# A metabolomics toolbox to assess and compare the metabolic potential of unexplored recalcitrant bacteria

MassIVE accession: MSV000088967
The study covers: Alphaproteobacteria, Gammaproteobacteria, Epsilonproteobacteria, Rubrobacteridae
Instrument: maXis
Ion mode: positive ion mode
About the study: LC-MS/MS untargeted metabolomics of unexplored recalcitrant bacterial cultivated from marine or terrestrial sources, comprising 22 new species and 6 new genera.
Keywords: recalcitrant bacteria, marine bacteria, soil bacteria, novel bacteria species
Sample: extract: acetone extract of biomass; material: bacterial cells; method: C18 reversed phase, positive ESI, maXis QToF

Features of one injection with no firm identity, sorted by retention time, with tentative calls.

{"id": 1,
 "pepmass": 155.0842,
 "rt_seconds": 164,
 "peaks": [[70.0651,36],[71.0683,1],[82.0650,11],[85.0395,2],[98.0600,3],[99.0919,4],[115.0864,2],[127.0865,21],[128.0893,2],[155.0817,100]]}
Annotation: Formula: undetermined. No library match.

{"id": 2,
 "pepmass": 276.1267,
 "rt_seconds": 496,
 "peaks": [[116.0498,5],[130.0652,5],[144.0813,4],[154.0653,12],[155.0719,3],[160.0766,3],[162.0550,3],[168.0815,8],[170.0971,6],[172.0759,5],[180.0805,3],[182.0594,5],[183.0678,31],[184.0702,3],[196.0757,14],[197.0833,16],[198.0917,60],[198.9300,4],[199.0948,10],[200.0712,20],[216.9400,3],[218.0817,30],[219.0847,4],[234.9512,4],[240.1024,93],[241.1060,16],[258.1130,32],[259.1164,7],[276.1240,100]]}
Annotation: By mass alone: 170.0971 C12H12N+, 130.0652 C9H8N+, 116.0498 C8H6N+. Formula: undetermined. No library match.

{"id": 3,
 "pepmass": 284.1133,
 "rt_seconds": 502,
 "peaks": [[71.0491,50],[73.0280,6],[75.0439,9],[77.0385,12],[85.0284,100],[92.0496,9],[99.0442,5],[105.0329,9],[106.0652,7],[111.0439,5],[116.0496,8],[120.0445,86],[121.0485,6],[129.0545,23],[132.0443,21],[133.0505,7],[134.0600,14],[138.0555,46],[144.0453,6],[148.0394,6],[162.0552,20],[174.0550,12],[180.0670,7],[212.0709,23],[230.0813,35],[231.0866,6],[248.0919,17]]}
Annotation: [M+H]+ of C13H17NO6; a weak lead is 1-O-(2-aminobenzoyl)-rhamnoside, CC1OC(OC(=O)c2ccccc2N)C(O)C(O)C1O or something close to it.
Assigned peaks: 71.0491: C4H7O+; 73.0280: C3H5O2+; 75.0439: C3H7O2+; 77.0385: C6H5+; 85.0284: C4H5O2+ loss of C9H13NO4; 92.0496: C6H6N+ loss of C7H12O6; 99.0442: C5H7O2+ loss of C8H11NO4; 105.0329: C7H5O+ loss of C6H13NO5; 106.0652: C7H8N+ loss of C6H10O6; 111.0439: C6H7O2+ loss of C7H11NO4; 116.0496: C8H6N+ loss of C5H12O6; 120.0445: C7H6NO+ loss of C6H12O5; 129.0545: C6H9O3+ loss of C7H9NO3; 132.0443: C8H6NO+ loss of C5H12O5; 134.0600: C8H8NO+ loss of C5H10O5; 138.0555: C7H8NO2+ loss of C6H10O4; 144.0453: C9H6NO+ loss of C4H12O5; 148.0394: C8H6NO2+ loss of C5H12O4; 162.0552: C9H8NO2+ loss of C4H10O4; 174.0550: C10H8NO2+ loss of C3H10O4; 180.0670: C9H10NO3+ loss of C4H8O3; 212.0709: C13H10NO2+ loss of H8O4; 230.0813: C13H12NO3+ loss of 3 H2O; 248.0919: C13H14NO4+ loss of 2 H2O
Ranked candidates for C13H17NO6 [M+H]+: 31% 1-O-(2-aminobenzoyl)-rhamnoside, CC1OC(OC(=O)c2ccccc2N)C(O)C(O)C1O; 19% 2-[(3,4,5-trihydroxy-6-methyloxan-2-yl)amino]benzoic acid, CC1OC(Nc2ccccc2C(=O)O)C(O)C(O)C1O; 50% something else

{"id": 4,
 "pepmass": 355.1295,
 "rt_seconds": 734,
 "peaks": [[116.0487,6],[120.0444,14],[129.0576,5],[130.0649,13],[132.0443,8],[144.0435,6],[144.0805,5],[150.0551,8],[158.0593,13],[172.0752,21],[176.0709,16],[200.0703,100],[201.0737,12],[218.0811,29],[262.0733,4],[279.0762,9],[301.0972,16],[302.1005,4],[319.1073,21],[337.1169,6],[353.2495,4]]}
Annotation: Ion C19H19N2O5+, likely [M+H]+ of C19H18N2O5; structure open.
Assigned peaks: 116.0487: C8H6N+; 120.0444: C7H6NO+; 130.0649: C9H8N+; 132.0443: C8H6NO+; 144.0805: C10H10N+; 150.0551: C8H8NO2+; 158.0593: C10H8NO+ loss of C9H11NO4; 172.0752: C11H10NO+ loss of C8H9NO4; 176.0709: C10H10NO2+ loss of C9H9NO3; 200.0703: C12H10NO2+ loss of C7H9NO3; 218.0811: C12H12NO3+ loss of C7H7NO2; 262.0733: C13H12NO5+ loss of C6H7N; 279.0762: C16H11N2O3+ loss of C3H8O2; 301.0972: C19H13N2O2+ loss of 3 H2O; 319.1073: C19H15N2O3+ loss of 2 H2O; 337.1169: C19H17N2O4+ loss of H2O

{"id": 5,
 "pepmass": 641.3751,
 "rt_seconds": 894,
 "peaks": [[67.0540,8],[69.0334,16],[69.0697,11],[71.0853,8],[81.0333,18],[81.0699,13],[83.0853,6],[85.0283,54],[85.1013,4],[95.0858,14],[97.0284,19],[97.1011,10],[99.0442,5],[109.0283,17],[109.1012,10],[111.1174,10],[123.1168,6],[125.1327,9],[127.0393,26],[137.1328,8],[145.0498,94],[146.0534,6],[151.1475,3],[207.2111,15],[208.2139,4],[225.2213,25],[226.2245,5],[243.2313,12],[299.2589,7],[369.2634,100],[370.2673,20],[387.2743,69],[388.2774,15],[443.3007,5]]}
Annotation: Ion C30H57O14+, likely [M+H]+ of C30H56O14; structure open.
Assigned peaks: 67.0540: C5H7+; 69.0334: C4H5O+; 69.0697: C5H9+; 71.0853: C5H11+; 81.0333: C5H5O+; 81.0699: C6H9+; 83.0853: C6H11+; 85.0283: C4H5O2+; 85.1013: C6H13+; 95.0858: C7H11+; 97.0284: C5H5O2+; 97.1011: C7H13+; 99.0442: C5H7O2+; 109.0283: C6H5O2+; 109.1012: C8H13+; 111.1174: C8H15+; 123.1168: C9H15+; 125.1327: C9H17+; 127.0393: C6H7O3+; 137.1328: C10H17+; 145.0498: C6H9O4+; 207.2111: C15H27+; 225.2213: C15H29O+; 243.2313: C15H31O2+; 299.2589: C18H35O3+; 369.2634: C21H37O5+; 387.2743: C21H39O6+; 443.3007: C24H43O7+ loss of C6H14O7

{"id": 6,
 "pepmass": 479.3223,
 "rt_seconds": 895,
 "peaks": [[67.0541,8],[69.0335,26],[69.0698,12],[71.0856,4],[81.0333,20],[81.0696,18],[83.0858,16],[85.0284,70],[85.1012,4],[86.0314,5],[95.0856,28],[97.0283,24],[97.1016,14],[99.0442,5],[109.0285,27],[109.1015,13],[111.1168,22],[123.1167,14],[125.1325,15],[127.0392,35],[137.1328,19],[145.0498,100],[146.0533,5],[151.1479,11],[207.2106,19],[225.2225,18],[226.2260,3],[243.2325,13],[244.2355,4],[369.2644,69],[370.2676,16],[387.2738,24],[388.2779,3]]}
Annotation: Ion C24H47O9+, likely [M+H]+ of C24H46O9; structure open.
Assigned peaks: 67.0541: C5H7+; 69.0335: C4H5O+; 69.0698: C5H9+; 71.0856: C5H11+; 81.0333: C5H5O+; 81.0696: C6H9+; 83.0858: C6H11+; 85.0284: C4H5O2+; 85.1012: C6H13+; 95.0856: C7H11+; 97.0283: C5H5O2+; 97.1016: C7H13+; 99.0442: C5H7O2+; 109.0285: C6H5O2+; 109.1015: C8H13+; 111.1168: C8H15+; 123.1167: C9H15+; 125.1325: C9H17+; 127.0392: C6H7O3+; 137.1328: C10H17+; 145.0498: C6H9O4+; 151.1479: C11H19+; 207.2106: C15H27+; 225.2225: C15H29O+; 243.2325: C15H31O2+; 369.2644: C21H37O5+ loss of C3H10O4; 387.2738: C21H39O6+ loss of C3H8O3

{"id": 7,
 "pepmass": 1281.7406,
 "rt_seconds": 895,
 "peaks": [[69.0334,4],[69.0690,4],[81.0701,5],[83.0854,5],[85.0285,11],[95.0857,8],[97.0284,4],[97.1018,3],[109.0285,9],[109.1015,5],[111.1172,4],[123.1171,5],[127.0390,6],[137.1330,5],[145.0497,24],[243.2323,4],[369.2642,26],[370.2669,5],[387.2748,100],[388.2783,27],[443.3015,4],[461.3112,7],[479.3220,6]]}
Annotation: Ion C60H113O28+, likely [2M+H]+ of C30H56O14; structure open. This ion alone may not settle the call.
Assigned peaks: 69.0334: C4H5O+; 81.0701: C6H9+; 83.0854: C6H11+; 85.0285: C4H5O2+; 95.0857: C7H11+; 109.0285: C6H5O2+; 109.1015: C8H13+; 111.1172: C8H15+; 123.1171: C9H15+; 127.0390: C6H7O3+; 137.1330: C10H17+; 145.0497: C6H9O4+; 369.2642: C21H37O5+; 387.2748: C21H39O6+; 443.3015: C24H43O7+; 461.3112: C24H45O8+; 479.3220: C24H47O9+

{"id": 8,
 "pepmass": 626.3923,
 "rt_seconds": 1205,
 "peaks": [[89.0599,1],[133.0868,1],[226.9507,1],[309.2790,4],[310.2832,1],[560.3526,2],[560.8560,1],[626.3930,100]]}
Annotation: By mass alone: 133.0868 C6H13O3+, 89.0599 C4H9O2+. Formula: undetermined. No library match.

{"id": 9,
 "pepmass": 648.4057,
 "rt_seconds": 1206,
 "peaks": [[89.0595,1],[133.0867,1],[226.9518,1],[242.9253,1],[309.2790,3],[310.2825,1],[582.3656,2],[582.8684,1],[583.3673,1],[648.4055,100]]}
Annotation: By mass alone: 133.0867 C6H13O3+, 89.0595 C4H9O2+. Formula: undetermined. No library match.

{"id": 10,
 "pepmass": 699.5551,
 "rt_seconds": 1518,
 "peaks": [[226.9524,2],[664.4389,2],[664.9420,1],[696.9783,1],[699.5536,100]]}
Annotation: Reads as inorganic or metal-containing ion.
